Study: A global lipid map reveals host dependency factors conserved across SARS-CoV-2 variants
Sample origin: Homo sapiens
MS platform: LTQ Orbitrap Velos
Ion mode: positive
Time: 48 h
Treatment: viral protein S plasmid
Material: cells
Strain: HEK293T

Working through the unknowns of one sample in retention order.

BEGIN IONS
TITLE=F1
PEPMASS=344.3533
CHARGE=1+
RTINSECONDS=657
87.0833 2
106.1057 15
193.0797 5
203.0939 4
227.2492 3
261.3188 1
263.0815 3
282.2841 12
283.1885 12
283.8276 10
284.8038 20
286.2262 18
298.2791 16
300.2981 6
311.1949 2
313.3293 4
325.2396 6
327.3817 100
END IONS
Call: Best ion formula, uncertain: C21H46NO2+. Much of the strong signal is not assigned to this ion.

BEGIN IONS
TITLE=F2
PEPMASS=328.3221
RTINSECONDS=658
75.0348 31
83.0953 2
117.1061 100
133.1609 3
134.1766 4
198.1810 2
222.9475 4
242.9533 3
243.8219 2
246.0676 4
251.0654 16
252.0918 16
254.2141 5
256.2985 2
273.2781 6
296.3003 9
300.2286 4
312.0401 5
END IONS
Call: Ion formula C20H42NO2+; adduct and structure open. Much of the strong signal is not assigned to this ion.

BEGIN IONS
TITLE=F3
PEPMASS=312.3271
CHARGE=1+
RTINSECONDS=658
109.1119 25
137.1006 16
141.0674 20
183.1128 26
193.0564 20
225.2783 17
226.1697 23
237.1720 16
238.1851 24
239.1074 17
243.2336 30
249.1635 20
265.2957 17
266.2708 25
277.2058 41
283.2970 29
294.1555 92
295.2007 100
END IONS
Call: Best ion formula, uncertain: C20H42NO+. Much of the strong signal is not assigned to this ion.

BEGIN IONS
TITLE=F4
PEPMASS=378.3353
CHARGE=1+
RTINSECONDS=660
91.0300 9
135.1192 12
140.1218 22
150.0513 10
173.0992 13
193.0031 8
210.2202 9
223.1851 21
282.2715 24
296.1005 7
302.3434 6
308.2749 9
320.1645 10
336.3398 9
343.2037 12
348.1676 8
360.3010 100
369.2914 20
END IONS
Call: Best ion formula, uncertain: C22H45NNaO2+. Another ion of the same compound would help confirm this. Much of the strong signal is not assigned to this ion.

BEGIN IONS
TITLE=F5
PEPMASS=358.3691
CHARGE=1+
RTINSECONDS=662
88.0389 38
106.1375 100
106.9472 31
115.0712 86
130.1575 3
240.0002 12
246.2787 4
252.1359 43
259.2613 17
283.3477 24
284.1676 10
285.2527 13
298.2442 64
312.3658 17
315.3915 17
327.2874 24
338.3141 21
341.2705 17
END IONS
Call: Best ion formula, uncertain: C22H48NO2+.

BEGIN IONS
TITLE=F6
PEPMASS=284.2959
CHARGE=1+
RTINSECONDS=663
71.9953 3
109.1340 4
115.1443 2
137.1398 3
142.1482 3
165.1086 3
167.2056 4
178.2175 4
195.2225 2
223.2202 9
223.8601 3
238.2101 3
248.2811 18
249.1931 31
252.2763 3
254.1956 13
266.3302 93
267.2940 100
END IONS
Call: Ion formula C18H38NO+; adduct and structure open. This scan alone may not settle the call. Much of the strong signal is not assigned to this ion.

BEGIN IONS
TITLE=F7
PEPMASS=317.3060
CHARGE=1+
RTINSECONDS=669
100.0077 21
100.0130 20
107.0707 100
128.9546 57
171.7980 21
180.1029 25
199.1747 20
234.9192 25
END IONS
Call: Best ion formula, uncertain: C19H41O3+.

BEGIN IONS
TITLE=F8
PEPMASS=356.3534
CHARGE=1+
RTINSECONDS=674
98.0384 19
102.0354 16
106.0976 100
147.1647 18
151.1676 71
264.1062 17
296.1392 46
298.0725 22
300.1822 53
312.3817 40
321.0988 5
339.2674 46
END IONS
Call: Ion formula C22H46NO2+; adduct and structure open. Much of the strong signal is not assigned to this ion.

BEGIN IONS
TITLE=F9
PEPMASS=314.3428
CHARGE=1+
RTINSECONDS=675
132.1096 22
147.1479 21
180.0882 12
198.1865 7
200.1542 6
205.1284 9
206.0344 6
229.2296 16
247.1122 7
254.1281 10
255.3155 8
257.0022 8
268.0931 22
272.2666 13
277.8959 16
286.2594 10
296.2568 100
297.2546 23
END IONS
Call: Best ion formula, uncertain: C20H44NO+. Much of the strong signal is not assigned to this ion.

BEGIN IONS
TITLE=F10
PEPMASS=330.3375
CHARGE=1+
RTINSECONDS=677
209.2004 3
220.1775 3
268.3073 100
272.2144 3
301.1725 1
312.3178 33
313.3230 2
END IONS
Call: Best ion formula, uncertain: C20H44NO2+. Much of the strong signal is not assigned to this ion.

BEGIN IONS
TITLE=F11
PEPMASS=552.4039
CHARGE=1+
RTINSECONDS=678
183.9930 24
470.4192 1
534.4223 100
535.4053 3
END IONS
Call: Best ion formula, uncertain: C28H59NO7P+. Much of the strong signal is not assigned to this ion.

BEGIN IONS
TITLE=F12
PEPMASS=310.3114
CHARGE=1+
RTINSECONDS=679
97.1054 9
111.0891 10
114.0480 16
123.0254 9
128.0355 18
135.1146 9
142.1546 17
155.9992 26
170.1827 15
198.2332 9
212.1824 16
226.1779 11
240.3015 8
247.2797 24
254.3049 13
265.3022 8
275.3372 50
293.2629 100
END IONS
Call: Best ion formula, uncertain: C20H40NO+. This scan alone may not settle the call. Much of the strong signal is not assigned to this ion.

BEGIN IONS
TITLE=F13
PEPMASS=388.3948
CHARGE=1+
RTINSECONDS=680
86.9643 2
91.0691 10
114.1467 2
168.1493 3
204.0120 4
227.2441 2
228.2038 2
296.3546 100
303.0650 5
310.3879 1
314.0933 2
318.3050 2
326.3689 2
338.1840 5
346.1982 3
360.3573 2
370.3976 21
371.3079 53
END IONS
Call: Ion formula C27H50N+; adduct and structure open. This scan alone may not settle the call. Much of the strong signal is not assigned to this ion.

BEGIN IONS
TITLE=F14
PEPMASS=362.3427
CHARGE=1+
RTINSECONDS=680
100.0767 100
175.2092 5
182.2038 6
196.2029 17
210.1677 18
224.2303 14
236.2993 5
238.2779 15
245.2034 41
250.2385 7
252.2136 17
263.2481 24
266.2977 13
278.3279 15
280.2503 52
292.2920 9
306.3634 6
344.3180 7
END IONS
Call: Ion formula C24H44NO+; adduct and structure open. Much of the strong signal is not assigned to this ion.

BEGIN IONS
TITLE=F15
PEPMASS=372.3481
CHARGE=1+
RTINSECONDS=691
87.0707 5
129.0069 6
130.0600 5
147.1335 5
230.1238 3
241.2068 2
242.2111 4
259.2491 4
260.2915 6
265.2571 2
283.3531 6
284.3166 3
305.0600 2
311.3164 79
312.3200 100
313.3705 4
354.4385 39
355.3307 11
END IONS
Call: Best ion formula, uncertain: C22H46NO3+. Much of the strong signal is not assigned to this ion.

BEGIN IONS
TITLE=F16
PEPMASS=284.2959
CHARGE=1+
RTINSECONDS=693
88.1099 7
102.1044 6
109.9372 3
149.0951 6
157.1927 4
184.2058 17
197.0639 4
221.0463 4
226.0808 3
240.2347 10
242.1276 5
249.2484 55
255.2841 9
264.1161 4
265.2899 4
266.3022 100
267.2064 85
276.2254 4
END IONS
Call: Best ion formula, uncertain: C18H38NO+. Much of the strong signal is not assigned to this ion.

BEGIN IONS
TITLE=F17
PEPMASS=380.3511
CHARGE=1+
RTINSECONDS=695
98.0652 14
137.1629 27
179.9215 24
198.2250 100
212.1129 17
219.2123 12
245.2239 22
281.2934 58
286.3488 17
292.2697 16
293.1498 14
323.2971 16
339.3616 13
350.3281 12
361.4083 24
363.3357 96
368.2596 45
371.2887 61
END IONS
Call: Best ion formula, uncertain: C22H47NNaO2+. Another ion of the same compound would help confirm this. Much of the strong signal is not assigned to this ion.

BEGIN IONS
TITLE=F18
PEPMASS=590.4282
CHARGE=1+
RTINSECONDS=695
90.0347 6
121.0648 19 C8H9O+
133.0864 100
147.0810 9 C10H11O+
149.0968 10 C10H13O+
165.0921 28 C10H13O2+
177.1123 25
204.1465 6
209.1182 17 C12H17O3+
234.9621 6
247.2068 40 C17H27O+
280.0001 7
282.8441 6
291.2328 77 C19H31O2+
336.1972 7
380.7052 6
423.2569 11
545.2103 6
END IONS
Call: Tentatively CCCCCCCCCc1ccc(OCCOCCOCCOCCOCCOCCOCCOCCO)cc1 or a related isomer (C31H56O9, [M+NH4]+). Estimated probability 0.52.
Structure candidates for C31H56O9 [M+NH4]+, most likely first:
CCCCCCCCCc1ccc(OCCOCCOCCOCCOCCOCCOCCOCCO)cc1: 33%
CCC(C)CCC(CC)c1ccc(OCCOCCOCCOCCOCCOCCOCCOCCO)cc1: 4%
CCCCCCC(C)(C)c1ccc(OCCOCCOCCOCCOCCOCCOCCOCCO)cc1: 4%
CCCCC(CCCC)c1ccc(OCCOCCOCCOCCOCCOCCOCCOCCO)cc1: 3%
something else: 56%

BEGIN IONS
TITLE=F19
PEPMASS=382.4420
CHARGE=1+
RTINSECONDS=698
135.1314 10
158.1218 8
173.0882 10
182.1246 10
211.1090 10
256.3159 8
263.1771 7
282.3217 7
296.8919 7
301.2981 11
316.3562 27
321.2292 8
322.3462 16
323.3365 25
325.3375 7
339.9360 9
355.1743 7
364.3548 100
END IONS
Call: Best ion formula, uncertain: C26H56N+. Much of the strong signal is not assigned to this ion.

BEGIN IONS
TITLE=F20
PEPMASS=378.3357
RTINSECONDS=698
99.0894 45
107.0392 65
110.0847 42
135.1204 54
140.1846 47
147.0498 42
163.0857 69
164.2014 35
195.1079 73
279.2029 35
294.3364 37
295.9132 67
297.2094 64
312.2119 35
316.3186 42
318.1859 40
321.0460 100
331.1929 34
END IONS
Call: Best ion formula, uncertain: C22H45NNaO2+. Another ion of the same compound would help confirm this. Much of the strong signal is not assigned to this ion.

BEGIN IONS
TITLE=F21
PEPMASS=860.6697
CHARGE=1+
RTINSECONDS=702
97.1016 9 C7H13+
117.0917 10 C6H13O2+
133.0863 100 C6H13O3+
148.9947 5
167.0927 5 C6H15O5+
177.1137 19
206.8043 5
239.2569 6
240.1187 5
286.0051 6
324.0070 9
356.3828 5
407.1531 5
433.9592 5
468.8737 6
499.7428 5
723.0629 6
816.2686 11
END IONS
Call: Likely formula C44H90O14 ([M+NH4]+, ion C44H94NO14+). This scan alone may not settle the call. Estimated probability 0.86.
Structure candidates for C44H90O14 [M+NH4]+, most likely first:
CCCCCCCCCCCCCCCCCCOCCOCCOCCOCCOCCOCCOCCOCCOCCOCCOCCOCCOCCO: 43%
something else: 57%

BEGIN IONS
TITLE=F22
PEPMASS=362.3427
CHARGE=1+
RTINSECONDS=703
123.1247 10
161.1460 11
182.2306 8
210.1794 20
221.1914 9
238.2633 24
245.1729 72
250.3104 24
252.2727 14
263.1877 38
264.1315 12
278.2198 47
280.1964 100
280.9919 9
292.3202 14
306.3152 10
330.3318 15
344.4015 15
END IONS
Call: Best ion formula, uncertain: C24H44NO+. Much of the strong signal is not assigned to this ion.

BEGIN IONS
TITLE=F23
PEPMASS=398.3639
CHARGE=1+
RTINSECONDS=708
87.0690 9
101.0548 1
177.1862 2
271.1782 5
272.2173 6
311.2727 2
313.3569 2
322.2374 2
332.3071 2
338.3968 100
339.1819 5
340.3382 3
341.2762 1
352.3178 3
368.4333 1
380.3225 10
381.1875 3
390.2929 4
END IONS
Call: Ion formula C24H48NO3+; adduct and structure open. This scan alone may not settle the call. Much of the strong signal is not assigned to this ion.

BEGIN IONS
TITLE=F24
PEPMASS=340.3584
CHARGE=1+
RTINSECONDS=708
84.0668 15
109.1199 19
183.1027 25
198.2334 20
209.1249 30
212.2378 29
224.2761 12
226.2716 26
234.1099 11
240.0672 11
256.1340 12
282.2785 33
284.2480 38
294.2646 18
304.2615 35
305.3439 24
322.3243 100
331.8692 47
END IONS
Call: Best ion formula, uncertain: C22H46NO+. Much of the strong signal is not assigned to this ion.

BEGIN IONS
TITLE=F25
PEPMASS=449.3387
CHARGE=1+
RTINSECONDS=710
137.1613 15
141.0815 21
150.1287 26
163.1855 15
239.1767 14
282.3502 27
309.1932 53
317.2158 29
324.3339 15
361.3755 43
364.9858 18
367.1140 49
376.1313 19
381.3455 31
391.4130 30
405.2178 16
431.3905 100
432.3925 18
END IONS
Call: Best ion formula, uncertain: C26H45N2O4+. This scan alone may not settle the call. Much of the strong signal is not assigned to this ion.
